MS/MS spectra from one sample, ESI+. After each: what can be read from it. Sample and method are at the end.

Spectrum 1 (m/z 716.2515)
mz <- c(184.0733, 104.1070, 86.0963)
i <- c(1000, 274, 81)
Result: By mass alone: 104.1070 C5H14NO+, 86.0963 C5H12N+. Tentative formulas, best first: C33H43NNaO15+, score 0.46. Retention time: 797 s.

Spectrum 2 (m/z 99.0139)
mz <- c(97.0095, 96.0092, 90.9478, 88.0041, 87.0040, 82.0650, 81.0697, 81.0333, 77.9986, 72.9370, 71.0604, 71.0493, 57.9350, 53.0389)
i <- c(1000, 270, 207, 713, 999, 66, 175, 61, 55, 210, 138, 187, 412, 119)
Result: By mass alone: 53.0389 C4H5+. Retention time: 795 s.

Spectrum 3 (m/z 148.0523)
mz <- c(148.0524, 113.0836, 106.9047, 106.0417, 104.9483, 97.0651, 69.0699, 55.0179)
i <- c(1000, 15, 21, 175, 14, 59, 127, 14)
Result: Likely formula C6H10ClNO ([M+H]+, ion C6H11ClNO+). Retention time: 631 s.
Peak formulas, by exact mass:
55.0179: C3H3O+ (loss of C3H8ClN)
69.0699: C5H9+ (loss of CH2ClNO)
97.0651: C6H9O+ (loss of H2ClN)
106.0417: C4H9ClN+ (loss of C2H2O)
148.0524: precursor

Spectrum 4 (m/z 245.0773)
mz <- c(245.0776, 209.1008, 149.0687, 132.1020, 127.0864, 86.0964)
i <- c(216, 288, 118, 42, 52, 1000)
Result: Losses from the precursor: HCl to 209.1008. By mass alone: 127.0864 C6H11N2O+, 86.0964 C5H12N+. Retention time: 556 s.

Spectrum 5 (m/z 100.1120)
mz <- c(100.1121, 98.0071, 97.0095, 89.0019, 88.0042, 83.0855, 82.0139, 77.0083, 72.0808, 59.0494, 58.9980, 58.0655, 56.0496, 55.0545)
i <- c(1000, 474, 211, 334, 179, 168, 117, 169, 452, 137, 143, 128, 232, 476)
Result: Likely formula C6H13N ([M+H]+, ion C6H14N+). Retention time: 539 s.

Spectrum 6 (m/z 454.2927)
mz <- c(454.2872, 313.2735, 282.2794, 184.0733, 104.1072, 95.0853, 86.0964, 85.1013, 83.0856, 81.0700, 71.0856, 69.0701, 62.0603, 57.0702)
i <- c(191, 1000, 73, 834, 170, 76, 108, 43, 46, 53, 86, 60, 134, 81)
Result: Best ion formula, uncertain: C21H45NO7P+. Class: Glycerophospholipids. This scan alone may not settle the call. Retention time: 807 s.
Peak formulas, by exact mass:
57.0702: C4H9+
62.0603: C2H8NO+
69.0701: C5H9+
71.0856: C5H11+
81.0700: C6H9+
83.0856: C6H11+
85.1013: C6H13+
86.0964: C5H12N+
95.0853: C7H11+
104.1072: C5H14NO+
184.0733: C5H15NO4P+
282.2794: C18H36NO+
313.2735: C19H37O3+
454.2872: precursor

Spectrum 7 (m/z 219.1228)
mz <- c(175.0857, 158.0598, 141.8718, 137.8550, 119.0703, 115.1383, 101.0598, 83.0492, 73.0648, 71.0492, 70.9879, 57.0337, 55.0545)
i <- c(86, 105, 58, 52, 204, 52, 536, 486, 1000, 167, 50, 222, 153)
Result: Losses from the precursor: C6H10O4 to 73.0648. Tentative formulas, best first: C10H19O5+, score 0.81. Top candidate: [M+H]+ of C10H18O5. Assuming C10H19O5+: main product ions: 119.0703 C5H11O3+, 101.0598 C5H9O2+, 83.0492 C5H7O+, 73.0648 C4H9O+, 71.0492 C4H7O+, 57.0337 C3H5O+, 55.0545 C4H7+. Retention time: 513 s.

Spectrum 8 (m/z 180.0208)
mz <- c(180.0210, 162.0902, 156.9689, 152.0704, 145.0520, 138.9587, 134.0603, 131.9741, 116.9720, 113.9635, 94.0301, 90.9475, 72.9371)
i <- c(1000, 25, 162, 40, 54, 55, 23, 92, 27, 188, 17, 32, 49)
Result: Reads as inorganic or metal-containing ion. Retention time: 794 s.

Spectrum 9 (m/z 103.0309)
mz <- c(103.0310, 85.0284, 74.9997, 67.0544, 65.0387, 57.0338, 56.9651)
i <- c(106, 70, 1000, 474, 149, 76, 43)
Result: Best ion formula, uncertain: C5H8Cl+. Retention time: 653 s.
Chance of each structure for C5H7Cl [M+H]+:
1-chloropenta-1,3-diene, CC=CC=CCl (0.16)
chloromethylidenecyclobutane, ClC=C1CCC1 (0.07)
other (0.77)
Peak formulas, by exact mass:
67.0544: C5H7+ (loss of HCl)
74.9997: C3H4Cl+ (loss of C2H4)
103.0310: precursor

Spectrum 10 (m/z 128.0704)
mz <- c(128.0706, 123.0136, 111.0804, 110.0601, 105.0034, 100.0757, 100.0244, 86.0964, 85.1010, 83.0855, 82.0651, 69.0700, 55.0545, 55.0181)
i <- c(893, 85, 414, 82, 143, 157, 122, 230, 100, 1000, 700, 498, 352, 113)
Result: The ion is C6H10NO2+. May be an in-source fragment. Retention time: 529 s.

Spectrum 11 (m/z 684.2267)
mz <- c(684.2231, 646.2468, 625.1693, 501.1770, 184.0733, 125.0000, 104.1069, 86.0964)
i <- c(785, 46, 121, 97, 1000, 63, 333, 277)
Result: By mass alone: 104.1069 C5H14NO+, 86.0964 C5H12N+. Retention time: 802 s.

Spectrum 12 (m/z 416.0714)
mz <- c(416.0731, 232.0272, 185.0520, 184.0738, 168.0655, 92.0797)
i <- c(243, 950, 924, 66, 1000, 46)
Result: Tentatively COc1cc[n+]([O-])c(CS(=O)(=O)c2nc3ccc(OC(F)F)cc3[nH]2)c1OC (C16H15F2N3O6S, [M+H]+). Retention time: 723 s.
Chance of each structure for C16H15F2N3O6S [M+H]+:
COc1cc[n+]([O-])c(CS(=O)(=O)c2nc3ccc(OC(F)F)cc3[nH]2)c1OC (0.65)
other (0.35)
Peak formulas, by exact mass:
185.0520: C8H7F2N2O+
232.0272: C8H10NO5S+
416.0731: precursor

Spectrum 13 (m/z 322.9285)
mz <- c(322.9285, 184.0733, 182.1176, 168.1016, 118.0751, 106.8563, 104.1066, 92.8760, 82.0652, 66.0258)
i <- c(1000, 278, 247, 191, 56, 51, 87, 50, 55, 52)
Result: By mass alone: 104.1066 C5H14NO+, 82.0652 C5H8N+. Retention time: 627 s.

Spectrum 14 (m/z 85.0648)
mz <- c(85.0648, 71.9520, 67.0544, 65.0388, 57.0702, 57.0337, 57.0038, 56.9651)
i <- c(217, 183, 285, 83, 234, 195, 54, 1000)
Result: Likely formula C5H8O ([M+H]+, ion C5H9O+). Retention time: 654 s.

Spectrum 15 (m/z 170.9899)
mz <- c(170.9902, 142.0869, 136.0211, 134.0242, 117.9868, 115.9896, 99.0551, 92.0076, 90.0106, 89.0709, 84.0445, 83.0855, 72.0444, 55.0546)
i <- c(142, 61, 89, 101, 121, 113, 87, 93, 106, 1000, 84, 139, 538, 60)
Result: Unknown. Retention time: 585 s.

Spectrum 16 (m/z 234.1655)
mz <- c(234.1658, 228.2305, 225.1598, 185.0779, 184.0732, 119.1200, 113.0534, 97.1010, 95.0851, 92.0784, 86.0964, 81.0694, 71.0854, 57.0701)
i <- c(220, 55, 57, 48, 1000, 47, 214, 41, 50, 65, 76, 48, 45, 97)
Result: By mass alone: 57.0701 C4H9+. Retention time: 794 s.

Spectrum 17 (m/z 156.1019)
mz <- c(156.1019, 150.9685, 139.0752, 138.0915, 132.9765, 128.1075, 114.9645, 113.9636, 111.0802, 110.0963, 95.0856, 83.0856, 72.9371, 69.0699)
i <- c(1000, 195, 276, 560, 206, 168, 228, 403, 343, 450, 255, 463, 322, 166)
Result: Likely formula C8H13NO2 ([M+H]+, ion C8H14NO2+). Retention time: 529 s.
Chance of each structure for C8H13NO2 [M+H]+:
Bemegride, CCC1(C)CC(=O)NC(=O)C1 (0.10)
azonane-2,9-dione, O=C1CCCCCCC(=O)N1 (0.03)
other (0.87)
Peak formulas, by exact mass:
69.0699: C5H9+ (loss of C3H5NO2)
83.0856: C6H11+ (loss of C2H3NO2)
95.0856: C7H11+ (loss of CH3NO2)
110.0963: C7H12N+ (loss of CH2O2)
111.0802: C7H11O+ (loss of CH3NO)
128.1075: C7H14NO+ (loss of CO)
138.0915: C8H12NO+ (loss of H2O)
139.0752: C8H11O2+ (loss of NH3)
156.1019: precursor

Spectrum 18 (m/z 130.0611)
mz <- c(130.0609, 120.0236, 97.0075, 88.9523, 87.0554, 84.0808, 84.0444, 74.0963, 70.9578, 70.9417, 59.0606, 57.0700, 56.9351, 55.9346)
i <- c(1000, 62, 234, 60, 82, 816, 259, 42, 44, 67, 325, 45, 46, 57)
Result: The ion is C4H8N3O2+. This ion alone may not settle the call. Retention time: 525 s.

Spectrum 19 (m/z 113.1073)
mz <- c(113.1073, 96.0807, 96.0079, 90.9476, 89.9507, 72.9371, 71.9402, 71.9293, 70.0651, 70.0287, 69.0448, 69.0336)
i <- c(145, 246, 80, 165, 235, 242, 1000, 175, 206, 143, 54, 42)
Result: Best ion formula, uncertain: C6H13N2+. Much of the strong signal is not assigned to this ion. Retention time: 518 s.

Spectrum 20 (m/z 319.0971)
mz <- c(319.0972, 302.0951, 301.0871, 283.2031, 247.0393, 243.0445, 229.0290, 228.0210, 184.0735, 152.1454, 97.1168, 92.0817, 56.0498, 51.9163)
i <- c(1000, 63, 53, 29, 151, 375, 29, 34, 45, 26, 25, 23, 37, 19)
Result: Best ion formula, uncertain: C14H21Cl2N2O2+. Retention time: 677 s.
Chance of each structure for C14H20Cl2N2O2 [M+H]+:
[O-][N+]1(CCCCO)CCN(c2cccc(Cl)c2Cl)CC1 (in silico) (0.09)
OCC(O)CCN1CCN(c2cccc(Cl)c2Cl)CC1 (in silico) (0.05)
other (0.86)
Peak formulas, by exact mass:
56.0498: C3H6N+
229.0290: C10H11Cl2N2+ (loss of C4H10O2)
243.0445: C11H13Cl2N2+ (loss of C3H8O2)
247.0393: C10H13Cl2N2O+ (loss of C4H8O)
301.0871: C14H19Cl2N2O+ (loss of H2O)
302.0951: C14H20Cl2N2O+•
319.0972: precursor

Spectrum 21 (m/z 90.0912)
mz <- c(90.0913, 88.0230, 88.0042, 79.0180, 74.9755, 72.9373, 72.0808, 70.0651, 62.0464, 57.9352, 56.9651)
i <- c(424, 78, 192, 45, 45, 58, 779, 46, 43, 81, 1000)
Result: The ion is C4H12NO+. Retention time: 770 s.

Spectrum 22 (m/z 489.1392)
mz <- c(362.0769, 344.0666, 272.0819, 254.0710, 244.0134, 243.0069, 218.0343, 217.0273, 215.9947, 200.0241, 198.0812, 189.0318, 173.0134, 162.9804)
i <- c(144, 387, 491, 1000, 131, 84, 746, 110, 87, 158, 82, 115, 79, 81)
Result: Likely iron adduct ion: FeC18H34O10Na+. Retention time: 500 s.

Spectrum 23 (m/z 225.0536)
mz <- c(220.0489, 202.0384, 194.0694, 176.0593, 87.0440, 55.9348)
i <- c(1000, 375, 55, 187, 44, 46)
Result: Likely calcium adduct ion: CaC8H13N2O3+. Retention time: 501 s.

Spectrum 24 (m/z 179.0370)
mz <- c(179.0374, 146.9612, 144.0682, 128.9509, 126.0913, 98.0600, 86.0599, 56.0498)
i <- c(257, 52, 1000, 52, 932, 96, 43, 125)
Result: Best ion formula, uncertain: C9H8ClN2+. The call may need more than this one scan. Retention time: 578 s.
Peak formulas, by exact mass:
56.0498: C3H6N+
144.0682: C9H8N2+•
179.0374: precursor

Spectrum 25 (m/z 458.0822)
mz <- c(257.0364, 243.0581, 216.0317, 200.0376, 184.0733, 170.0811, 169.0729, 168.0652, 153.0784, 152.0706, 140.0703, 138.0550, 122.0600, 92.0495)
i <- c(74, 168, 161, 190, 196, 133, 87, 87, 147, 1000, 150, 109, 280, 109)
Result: By mass alone: 170.0811 C8H12NO3+, 168.0652 C8H10NO3+, 152.0706 C8H10NO2+, 140.0703 C7H10NO2+, 138.0550 C7H8NO2+, 122.0600 C7H8NO+, 92.0495 C6H6N+. Retention time: 729 s.

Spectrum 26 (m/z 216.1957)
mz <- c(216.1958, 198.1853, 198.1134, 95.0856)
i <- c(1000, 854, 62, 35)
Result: Likely formula C12H25NO2 ([M+H]+, ion C12H26NO2+). Retention time: 653 s.
Chance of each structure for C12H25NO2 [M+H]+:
3-hydroxydodecanamide, CCCCCCCCCC(O)CC(N)=O (0.08)
4-hydroxy-N-methylundecanamide, CCCCCCCC(O)CCC(=O)NC (0.04)
other (0.88)
Peak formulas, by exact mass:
95.0856: C7H11+
198.1853: C12H24NO+ (loss of H2O)
216.1958: precursor

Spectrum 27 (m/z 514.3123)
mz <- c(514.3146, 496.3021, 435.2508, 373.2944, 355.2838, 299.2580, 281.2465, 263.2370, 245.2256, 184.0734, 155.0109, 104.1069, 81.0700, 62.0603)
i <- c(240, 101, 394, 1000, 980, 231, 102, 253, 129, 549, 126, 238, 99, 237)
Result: Best ion formula, uncertain: C23H49NO9P+. This ion alone may not settle the call. Retention time: 807 s.
Peak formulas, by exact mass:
62.0603: C2H8NO+
81.0700: C6H9+
104.1069: C5H14NO+
155.0109: C3H8O5P+
184.0734: C5H15NO4P+
245.2256: C18H29+
263.2370: C18H31O+
281.2465: C18H33O2+
299.2580: C18H35O3+
355.2838: C21H39O4+
373.2944: C21H41O5+
435.2508: C21H40O7P+ (loss of C2H9NO2)
496.3021: C23H47NO8P+ (loss of H2O)
514.3146: precursor

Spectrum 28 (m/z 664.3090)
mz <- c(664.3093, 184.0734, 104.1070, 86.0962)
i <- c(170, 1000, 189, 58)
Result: Tentative formulas, best first: C35H47NNaO10+, score 0.52. Top candidate: [M+Na]+ of C35H47NO10. Assuming C35H47NNaO10+: main product ions: 184.0734 C10H11NNaO+, 104.1070 C5H14NO+, 86.0962 C5H12N+. Retention time: 615 s.

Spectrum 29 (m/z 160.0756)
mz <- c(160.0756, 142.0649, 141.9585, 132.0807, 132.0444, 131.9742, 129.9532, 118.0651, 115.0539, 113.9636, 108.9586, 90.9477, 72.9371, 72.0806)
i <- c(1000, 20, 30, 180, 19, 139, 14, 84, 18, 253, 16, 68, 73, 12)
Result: The ion is C10H10NO+. Retention time: 620 s.

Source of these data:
Species: Homo sapiens
Sample: method: LC-MS/MS positive, data-dependent MS2 setting IE1; material: plasma
Dataset: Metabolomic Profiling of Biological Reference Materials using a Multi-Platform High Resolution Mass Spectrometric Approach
